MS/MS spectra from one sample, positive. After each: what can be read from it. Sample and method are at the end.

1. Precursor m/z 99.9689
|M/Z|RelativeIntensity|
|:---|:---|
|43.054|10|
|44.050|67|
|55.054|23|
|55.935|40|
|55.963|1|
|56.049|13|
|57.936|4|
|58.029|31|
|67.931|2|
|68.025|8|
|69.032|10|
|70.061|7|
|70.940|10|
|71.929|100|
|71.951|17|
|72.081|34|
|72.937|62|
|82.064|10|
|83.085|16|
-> Unassigned. RT = 9.5 min

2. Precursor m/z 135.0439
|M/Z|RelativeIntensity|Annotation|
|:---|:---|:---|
|45.033|11||
|51.022|5|C4H3+ (C4H4O2 lost)|
|57.932|3||
|65.039|4|C5H5+ (C3H2O2 lost)|
|77.038|100|C6H5+ (C2H2O2 lost)|
|79.055|33|C6H7+ (C2O2 lost)|
|79.086|2||
|80.048|11||
|88.993|2||
|91.051|7||
|92.903|2||
|93.070|19||
|102.954|5||
|105.031|18||
|105.070|8||
|107.048|22|C7H7O+ (CO lost)|
|107.084|16||
|115.052|2||
|135.044|62|C8H7O2+ precursor|
-> Best ion formula, uncertain: C8H7O2+. May be an in-source fragment. Confidence 0.64. RT = 9.5 min

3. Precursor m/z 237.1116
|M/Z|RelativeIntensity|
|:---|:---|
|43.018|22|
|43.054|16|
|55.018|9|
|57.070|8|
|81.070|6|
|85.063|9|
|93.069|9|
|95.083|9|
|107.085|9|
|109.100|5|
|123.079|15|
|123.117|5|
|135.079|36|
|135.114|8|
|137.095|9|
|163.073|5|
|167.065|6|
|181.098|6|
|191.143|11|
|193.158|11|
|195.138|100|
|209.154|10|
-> Best ion formula, uncertain: C13H17O4+. Much of the strong signal is not assigned to this ion. RT = 9.5 min

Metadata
Species: Homo sapiens
Mass spectrometer: 6545 Q-TOF LC/MS
Run details: method: reversed-phase LC; dose: 5 uL injection
Title: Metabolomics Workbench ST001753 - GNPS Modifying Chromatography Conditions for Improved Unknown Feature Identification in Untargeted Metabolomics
Keywords: GNPS
